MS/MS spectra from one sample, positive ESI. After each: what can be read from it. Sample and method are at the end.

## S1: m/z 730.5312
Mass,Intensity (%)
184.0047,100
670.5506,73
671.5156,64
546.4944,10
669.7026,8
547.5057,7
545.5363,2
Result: Tentative composition C40H77NO8P+. This scan alone may not settle the call. Eluted at 3068 s.

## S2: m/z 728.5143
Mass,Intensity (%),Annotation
146.9814,100,C2H5NaO4P+
545.4524,80,
669.4437,56,C35H67NaO8P+
523.4703,50,C33H63O4+
728.5181,31,C38H76NNaO8P+ (precursor)
546.4553,17,
670.4489,13,
524.4739,10,
413.2057,3,
441.2366,3,
184.0729,2,
Result: Ion C38H76NNaO8P+, likely [M+Na]+ of C38H76NO8P; structure open. Likely class: Glycerophospholipids. Eluted at 3069 s.

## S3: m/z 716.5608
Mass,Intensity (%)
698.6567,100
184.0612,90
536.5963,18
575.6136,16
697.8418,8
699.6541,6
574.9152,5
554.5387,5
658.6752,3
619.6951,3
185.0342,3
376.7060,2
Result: Tentative composition C40H78NO9+. This scan alone may not settle the call. Much of the strong signal is not assigned to this ion. Eluted at 3072 s.

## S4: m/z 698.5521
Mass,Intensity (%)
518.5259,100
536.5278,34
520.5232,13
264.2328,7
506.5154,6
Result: Reads as inorganic or metal-containing ion. Eluted at 3073 s.

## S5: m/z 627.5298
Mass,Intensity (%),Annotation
341.3036,100,C21H41O3+
95.0849,36,C7H11+
627.5319,27,C41H71O4+ (precursor)
119.0850,26,C9H11+
91.0536,22,C7H7+
109.1007,21,C8H13+
203.1786,20,C15H23+
133.1007,19,C10H13+
105.0693,16,C8H9+
93.0693,13,C7H9+
123.1163,12,C9H15+
97.1005,11,C7H13+
121.1007,11,C9H13+
131.0851,11,C10H11+
Result: Tentative composition C41H71O4+. Eluted at 3078 s.

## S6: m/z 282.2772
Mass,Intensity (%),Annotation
282.2782,100,C18H36NO+ (precursor)
247.2413,35,C18H31+
265.2520,31,C18H33O+
97.1006,13,C7H13+
135.1165,10,C10H15+
149.1322,10,C11H17+
114.0909,10,C6H12NO+
111.1163,10,C8H15+
128.1066,9,C7H14NO+
95.0850,8,C7H11+
109.1008,7,C8H13+
163.1478,7,
121.1008,7,C9H13+
142.1223,6,C8H16NO+
Result: Tentatively the lipid FA 18:1 amide (C18H35NO, [M+H]+). Eluted at 3081 s.

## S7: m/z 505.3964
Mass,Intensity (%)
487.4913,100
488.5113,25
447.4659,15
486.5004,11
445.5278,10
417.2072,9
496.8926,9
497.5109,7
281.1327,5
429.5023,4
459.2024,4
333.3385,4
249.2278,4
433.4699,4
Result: The ion is C30H53N2O4+. This scan alone may not settle the call. Much of the strong signal is not assigned to this ion. Eluted at 3085 s.

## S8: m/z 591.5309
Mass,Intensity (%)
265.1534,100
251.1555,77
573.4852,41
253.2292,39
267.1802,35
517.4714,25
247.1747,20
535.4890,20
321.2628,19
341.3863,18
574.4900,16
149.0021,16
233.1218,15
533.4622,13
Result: The ion is C38H71O4+. This scan alone may not settle the call. Eluted at 3086 s.

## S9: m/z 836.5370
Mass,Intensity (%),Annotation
651.5309,100,
184.0727,61,C5H15NO4P+
207.9977,38,
341.3039,25,C21H41O3+
95.0850,13,C7H11+
131.0851,11,C10H11+
119.0850,9,C9H11+
91.0536,9,C7H7+
145.1006,9,C11H13+
109.1006,7,C8H13+
105.0692,7,C8H9+
93.0691,7,C7H9+
120.9655,6,
117.0694,6,C9H9+
Result: The ion is C46H79NO10P+. Eluted at 3093 s.

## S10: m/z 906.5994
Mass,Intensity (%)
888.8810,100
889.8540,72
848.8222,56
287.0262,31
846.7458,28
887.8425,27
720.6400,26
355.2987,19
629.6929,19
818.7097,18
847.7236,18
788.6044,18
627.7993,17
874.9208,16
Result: Tentative composition C47H89NO13P+. This scan alone may not settle the call. Much of the strong signal is not assigned to this ion. Eluted at 3098 s.

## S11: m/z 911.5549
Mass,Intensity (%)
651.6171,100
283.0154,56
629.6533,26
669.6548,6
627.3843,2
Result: Tentative composition C47H85NaO13P+. This scan alone may not settle the call. Eluted at 3100 s.

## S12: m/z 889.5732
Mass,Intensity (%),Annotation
629.5701,100,C38H77O6+
871.6293,12,
345.2537,6,C19H38O3P+
605.3386,5,
583.3550,5,
341.3383,3,
Result: Ion C47H86O13P+, likely [M+H]+ of C47H85O13P; structure open. Likely class: Glycerophospholipids. This scan alone may not settle the call. Eluted at 3101 s.

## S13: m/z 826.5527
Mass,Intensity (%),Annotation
341.3035,100,C21H41O3+
627.5321,75,C41H71O4+
184.0727,73,C5H15NO4P+
368.3222,47,
120.9656,45,
339.2883,45,C21H39O3+
340.2919,43,
367.3192,41,C23H43O3+
459.2462,29,
488.2816,28,
460.2491,24,
487.2778,22,
102.0544,20,C4H8NO2+
203.1786,19,C15H23+
Result: Ion C45H81NO10P+, likely [M+H]+ of C45H80NO10P; structure open. Eluted at 3103 s.
Structure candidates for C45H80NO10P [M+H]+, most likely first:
CCCCCC=CCC=CCC=CCC=CCCCC(=O)OC(COC(=O)CCCCCCCCCCCCCCCCC)COP(=O)(O)OCCNCC(=O)O 0.14
none of these 0.86

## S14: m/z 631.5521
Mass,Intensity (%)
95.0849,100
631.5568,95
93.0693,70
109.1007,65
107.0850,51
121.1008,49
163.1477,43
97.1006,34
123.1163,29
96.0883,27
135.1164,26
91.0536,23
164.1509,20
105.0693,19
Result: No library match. Ranked ion formulas (unconfirmed): C43H71N2O+ (score 0.14, explains 76%). Fragments with one fitting formula: 163.1477 C12H19+, 135.1164 C10H15+, 123.1163 C9H15+, 121.1008 C9H13+, 109.1007 C8H13+, 107.0850 C8H11+, 105.0693 C8H9+, 97.1006 C7H13+, 95.0849 C7H11+, 93.0693 C7H9+, 91.0536 C7H7+. Possible markers: 91.0536 (benzyl or tropylium). Eluted at 3104 s.

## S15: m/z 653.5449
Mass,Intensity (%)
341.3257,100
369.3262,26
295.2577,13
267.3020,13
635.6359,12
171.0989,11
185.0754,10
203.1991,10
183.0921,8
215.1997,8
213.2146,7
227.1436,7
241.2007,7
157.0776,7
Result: The ion is C43H73O4+. This scan alone may not settle the call. Much of the strong signal is not assigned to this ion. Eluted at 3127 s.

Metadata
Source: Homo sapiens
Acquired on: LTQ Orbitrap Velos
Study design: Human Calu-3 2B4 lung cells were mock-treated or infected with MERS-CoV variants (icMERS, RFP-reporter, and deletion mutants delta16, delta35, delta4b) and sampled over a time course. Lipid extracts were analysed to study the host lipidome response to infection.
Material: Calu-3 2B4 cells
Time: 7 hours
Treatment: mock infection
Method: lipidomics, positive mode
Data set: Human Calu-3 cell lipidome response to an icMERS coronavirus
